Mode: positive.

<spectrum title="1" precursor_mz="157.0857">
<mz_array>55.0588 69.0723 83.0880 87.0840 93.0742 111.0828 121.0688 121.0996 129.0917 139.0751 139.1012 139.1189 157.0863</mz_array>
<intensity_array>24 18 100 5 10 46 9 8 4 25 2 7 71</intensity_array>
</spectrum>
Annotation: Composition C8H13O3+; not identified further. This ion alone may not settle the call. Some main peaks are unassigned, so the spectrum may be mixed. Retention time: 741 s.

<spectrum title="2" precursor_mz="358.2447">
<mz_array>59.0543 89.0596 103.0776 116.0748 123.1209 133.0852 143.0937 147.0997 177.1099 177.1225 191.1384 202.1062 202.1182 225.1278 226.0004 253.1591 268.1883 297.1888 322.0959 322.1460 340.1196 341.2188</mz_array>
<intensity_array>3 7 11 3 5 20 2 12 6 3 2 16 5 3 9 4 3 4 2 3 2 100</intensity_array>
<assignment>"" "C4H9O2+" "" "" "" "C6H13O3+" "" "" "" "" "" "" "" "" "" "" "" "" "" "" "" "C15H33O8+ (loss of NH3)"</assignment>
</spectrum>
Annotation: Ion C15H36NO8+, likely [M+NH4]+ of C15H32O8; structure open. Class: Organooxygen compounds. A better scan would help confirm this. Retention time: 743 s.
Possible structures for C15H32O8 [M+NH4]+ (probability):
COCCOCCOCCOCCOCCOCCOCCO, p=40%
OCCCOCCOCCOCCOCCOCCOCCO, p=22%
CC(O)COCCOCCOCCOCCOCCOCCO, p=3%
none of these, p=35%

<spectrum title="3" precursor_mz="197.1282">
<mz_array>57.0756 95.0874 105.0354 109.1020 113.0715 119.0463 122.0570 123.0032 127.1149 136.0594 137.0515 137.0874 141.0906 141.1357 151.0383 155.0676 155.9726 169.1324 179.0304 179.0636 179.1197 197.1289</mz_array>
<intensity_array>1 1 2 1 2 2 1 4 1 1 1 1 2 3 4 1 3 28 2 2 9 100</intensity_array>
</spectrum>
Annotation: Best ion formula, uncertain: C10H17N2O2+. Retention time: 751 s.

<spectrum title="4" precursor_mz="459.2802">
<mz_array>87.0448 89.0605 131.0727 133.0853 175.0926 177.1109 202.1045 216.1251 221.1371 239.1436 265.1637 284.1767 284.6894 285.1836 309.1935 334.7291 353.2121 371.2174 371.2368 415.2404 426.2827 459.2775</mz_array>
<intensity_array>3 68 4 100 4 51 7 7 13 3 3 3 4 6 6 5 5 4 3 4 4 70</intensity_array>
<assignment>"" "C4H9O2+" "" "C6H13O3+" "" "" "" "" "C10H21O5+" "" "" "" "" "" "C14H29O7+" "" "" "" "" "" "" "C20H43O11+ (precursor)"</assignment>
</spectrum>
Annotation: Likely decaethylene glycol, OCCOCCOCCOCCOCCOCCOCCOCCOCCOCCO (C20H42O11, [M+H]+). Retention time: 751 s.
Possible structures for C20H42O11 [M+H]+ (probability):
decaethylene glycol, OCCOCCOCCOCCOCCOCCOCCOCCOCCOCCO, p=85%
none of these, p=15%

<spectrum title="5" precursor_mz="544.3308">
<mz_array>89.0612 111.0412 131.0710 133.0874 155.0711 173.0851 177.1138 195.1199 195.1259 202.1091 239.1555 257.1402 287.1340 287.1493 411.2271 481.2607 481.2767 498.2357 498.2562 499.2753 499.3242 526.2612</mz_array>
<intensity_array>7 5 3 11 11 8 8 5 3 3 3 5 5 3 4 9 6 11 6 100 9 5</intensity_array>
<assignment>"C4H9O2+" "" "" "C6H13O3+" "C8H11O3+" "" "C8H17O4+" "" "" "" "" "C13H21O5+" "C10H23O9+" "" "" "" "" "" "" "C22H43O12+ (loss of C2H7N)" "" ""</assignment>
</spectrum>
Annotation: Best ion formula, uncertain: C24H50NO12+. This ion alone may not settle the call. Retention time: 752 s.

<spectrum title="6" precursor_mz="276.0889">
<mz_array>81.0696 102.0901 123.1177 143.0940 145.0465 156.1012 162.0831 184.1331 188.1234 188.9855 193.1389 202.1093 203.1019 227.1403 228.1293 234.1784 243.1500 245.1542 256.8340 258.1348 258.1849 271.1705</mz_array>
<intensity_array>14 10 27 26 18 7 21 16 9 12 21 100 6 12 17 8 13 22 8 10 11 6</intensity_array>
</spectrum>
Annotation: By mass alone: 123.1177 C9H15+. Tentative formulas, best first: C11H18NO5S+, score 0.16. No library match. Retention time: 754 s.

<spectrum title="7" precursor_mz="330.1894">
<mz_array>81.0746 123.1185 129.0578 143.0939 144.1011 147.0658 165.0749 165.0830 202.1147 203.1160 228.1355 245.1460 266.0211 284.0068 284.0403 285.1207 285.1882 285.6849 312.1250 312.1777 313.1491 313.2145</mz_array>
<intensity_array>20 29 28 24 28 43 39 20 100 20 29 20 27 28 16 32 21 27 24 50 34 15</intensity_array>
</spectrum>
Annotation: Neutral losses: H2O to 312.1777. By mass alone: 123.1185 C9H15+. Formula: undetermined. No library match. Retention time: 756 s.

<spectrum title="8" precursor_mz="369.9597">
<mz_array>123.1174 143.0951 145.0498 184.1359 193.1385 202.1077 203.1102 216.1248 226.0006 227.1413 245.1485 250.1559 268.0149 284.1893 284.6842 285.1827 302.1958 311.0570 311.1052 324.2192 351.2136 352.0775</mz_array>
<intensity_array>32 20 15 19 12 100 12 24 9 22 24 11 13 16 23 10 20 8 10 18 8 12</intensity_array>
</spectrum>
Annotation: By mass alone: 123.1174 C9H15+. Formula: undetermined. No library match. Retention time: 762 s.

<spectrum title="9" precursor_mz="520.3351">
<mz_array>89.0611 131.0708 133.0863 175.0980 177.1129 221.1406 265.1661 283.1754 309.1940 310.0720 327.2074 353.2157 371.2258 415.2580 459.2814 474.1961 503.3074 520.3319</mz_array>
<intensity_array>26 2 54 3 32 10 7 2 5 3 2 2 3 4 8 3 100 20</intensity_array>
<assignment>"C4H9O2+" "" "C6H13O3+" "" "C8H17O4+" "C10H21O5+" "C12H25O6+" "" "" "" "" "" "" "" "C20H43O11+ (loss of C2H7NO)" "" "C22H47O12+ (loss of NH3)" "C22H50NO12+ (precursor)"</assignment>
</spectrum>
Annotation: Likely undecaethylene glycol, OCCOCCOCCOCCOCCOCCOCCOCCOCCOCCOCCO (C22H46O12, [M+NH4]+). Class: Organooxygen compounds. Retention time: 767 s.
Possible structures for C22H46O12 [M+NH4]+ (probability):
undecaethylene glycol, OCCOCCOCCOCCOCCOCCOCCOCCOCCOCCOCCO, p=85%
none of these, p=15%

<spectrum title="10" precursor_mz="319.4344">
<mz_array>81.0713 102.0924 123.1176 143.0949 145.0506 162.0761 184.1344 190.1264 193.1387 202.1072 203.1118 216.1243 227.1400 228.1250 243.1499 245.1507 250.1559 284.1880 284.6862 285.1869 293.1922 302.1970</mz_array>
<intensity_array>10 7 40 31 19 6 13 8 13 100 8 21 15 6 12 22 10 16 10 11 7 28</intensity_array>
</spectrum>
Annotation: By mass alone: 81.0713 C6H9+. Formula: undetermined. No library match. Retention time: 771 s.

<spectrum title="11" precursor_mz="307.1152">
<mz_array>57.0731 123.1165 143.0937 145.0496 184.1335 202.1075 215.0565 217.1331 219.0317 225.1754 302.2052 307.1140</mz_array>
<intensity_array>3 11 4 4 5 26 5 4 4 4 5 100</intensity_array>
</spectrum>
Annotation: Formula: undetermined. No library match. Retention time: 772 s.

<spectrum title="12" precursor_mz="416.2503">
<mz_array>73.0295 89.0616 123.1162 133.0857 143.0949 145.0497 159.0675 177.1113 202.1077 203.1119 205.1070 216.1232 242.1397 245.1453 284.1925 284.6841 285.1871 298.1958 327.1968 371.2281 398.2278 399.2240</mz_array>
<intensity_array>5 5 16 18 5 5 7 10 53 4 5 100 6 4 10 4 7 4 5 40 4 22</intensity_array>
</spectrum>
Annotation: Neutral losses: NH3 to 399.2240, CH3NO to 371.2281. By mass alone: 89.0616 C4H9O2+. Formula: undetermined. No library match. Retention time: 774 s.

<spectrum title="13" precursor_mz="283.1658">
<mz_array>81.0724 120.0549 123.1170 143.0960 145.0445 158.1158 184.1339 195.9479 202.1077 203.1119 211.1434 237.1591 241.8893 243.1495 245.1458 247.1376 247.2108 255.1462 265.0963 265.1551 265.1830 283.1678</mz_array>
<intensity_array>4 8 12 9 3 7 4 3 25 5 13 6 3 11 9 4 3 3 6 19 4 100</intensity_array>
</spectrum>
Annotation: Neutral losses: H2O to 265.1551. Tentative formulas, best first: C14H23N2O4+, score 0.91. If right, neutral C14H22N2O4, [M+H]+. Under C14H23N2O4+: fragment formulas: 265.1551 C14H21N2O3+, 237.1591 C13H21N2O2+, 211.1434 C11H19N2O2+, 202.1077 C9H16NO4+, 184.1339 C10H18NO2+, 123.1170 C9H15+. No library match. Retention time: 775 s.

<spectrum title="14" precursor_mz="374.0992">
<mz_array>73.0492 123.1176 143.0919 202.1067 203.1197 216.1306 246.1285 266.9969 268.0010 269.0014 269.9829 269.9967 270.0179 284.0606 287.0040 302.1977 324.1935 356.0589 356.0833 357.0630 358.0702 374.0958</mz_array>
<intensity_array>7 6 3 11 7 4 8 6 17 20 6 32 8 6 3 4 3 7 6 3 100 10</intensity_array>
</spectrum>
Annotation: Tentative formulas, best first: C15H18F2N3O4S+, score 0.54. If right, neutral C15H17F2N3O4S, [M+H]+. Under C15H18F2N3O4S+: fragment formulas: 358.0702 C14H14F2N3O4S+, 270.0179 C10H6F2N3O2S+, 269.9967 C9H5FN3O4S+, 269.0014 C10H6FN2O4S+, 246.1285 C12H18F2NO2+, 123.1176 C9H15+. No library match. Retention time: 776 s.

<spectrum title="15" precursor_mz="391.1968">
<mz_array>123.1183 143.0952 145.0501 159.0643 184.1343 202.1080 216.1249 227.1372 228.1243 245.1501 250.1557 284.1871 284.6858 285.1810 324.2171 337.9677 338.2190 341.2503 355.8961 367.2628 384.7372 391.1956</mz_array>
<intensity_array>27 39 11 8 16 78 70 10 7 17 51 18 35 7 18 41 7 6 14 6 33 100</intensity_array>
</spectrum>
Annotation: By mass alone: 123.1183 C9H15+. Formula: undetermined. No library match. Retention time: 777 s.

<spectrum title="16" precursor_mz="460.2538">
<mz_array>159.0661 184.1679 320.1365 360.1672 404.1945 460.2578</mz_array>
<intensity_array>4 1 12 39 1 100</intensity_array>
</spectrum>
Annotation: Tentative formulas, best first: C22H38NO9+, score 0.55. Under C22H38NO9+: fragments: 360.1672 C16H26NO8+, 320.1365 C13H22NO8+, 159.0661 C7H11O4+. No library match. Retention time: 780 s.

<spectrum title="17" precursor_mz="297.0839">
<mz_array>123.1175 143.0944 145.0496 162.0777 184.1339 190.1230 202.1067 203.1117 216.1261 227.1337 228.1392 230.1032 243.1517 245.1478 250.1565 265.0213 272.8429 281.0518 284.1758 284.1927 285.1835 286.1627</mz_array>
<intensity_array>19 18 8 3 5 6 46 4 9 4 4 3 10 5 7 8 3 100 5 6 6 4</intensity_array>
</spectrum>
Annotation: Reads as magnesium adduct ion (MgC12H17O7+). Retention time: 786 s.

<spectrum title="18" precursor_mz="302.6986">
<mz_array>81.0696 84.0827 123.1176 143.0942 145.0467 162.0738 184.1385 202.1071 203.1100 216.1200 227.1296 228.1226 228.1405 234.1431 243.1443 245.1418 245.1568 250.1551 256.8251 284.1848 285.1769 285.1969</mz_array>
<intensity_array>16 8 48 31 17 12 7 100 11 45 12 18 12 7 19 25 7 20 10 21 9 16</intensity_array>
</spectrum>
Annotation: Formula: undetermined. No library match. Retention time: 786 s.

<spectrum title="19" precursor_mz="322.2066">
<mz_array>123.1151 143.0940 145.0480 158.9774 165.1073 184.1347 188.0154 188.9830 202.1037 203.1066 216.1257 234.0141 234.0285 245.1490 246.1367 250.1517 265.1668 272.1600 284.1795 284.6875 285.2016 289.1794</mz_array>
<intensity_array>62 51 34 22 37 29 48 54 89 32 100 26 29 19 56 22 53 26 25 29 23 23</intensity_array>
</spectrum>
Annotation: Formula: undetermined. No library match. Retention time: 786 s.

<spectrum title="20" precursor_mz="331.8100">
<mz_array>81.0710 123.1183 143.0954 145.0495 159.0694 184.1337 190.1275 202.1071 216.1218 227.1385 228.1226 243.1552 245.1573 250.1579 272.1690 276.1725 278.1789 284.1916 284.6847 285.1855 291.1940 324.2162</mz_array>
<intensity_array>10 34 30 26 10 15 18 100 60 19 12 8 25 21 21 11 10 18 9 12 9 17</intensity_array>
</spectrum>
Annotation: By mass alone: 123.1183 C9H15+, 81.0710 C6H9+. Formula: undetermined. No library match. Retention time: 787 s.

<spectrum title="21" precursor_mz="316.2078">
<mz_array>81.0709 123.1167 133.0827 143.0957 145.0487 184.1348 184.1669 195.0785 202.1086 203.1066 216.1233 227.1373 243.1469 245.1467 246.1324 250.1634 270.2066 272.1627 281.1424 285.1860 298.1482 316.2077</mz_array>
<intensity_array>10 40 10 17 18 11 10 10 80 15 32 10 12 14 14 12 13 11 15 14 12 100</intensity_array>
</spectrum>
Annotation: Neutral losses: C5H8O4 to 184.1669. By mass alone: 81.0709 C6H9+. Formula: undetermined. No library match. Retention time: 788 s.

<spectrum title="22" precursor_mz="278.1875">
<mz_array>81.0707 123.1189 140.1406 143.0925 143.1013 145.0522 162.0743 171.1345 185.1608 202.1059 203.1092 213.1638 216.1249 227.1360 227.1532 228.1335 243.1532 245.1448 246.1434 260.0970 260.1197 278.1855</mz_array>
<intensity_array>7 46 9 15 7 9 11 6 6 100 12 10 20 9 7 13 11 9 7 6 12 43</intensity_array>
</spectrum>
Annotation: Neutral losses: H2O + NH3 to 243.1532. By mass alone: 81.0707 C6H9+. Formula: undetermined. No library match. Retention time: 790 s.

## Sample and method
Instrument: TripleTOF 5600
Study design: Aspergillus sydowii was grown at optimal (1 M) and saturated (5.13 M) NaCl to study the metabolome under hypersaline stress. Culture supernatants were compared with their matching salt media controls without the fungus.
Method: TripleTOF 5600+ positive, Phenyl-Hexyl nanoLC
Run type: pooled QC
Data set: Untargeted Metabolomics of cell-free extracts from Aspergillus sydowii grown under low- and high-salt conditions
MassIVE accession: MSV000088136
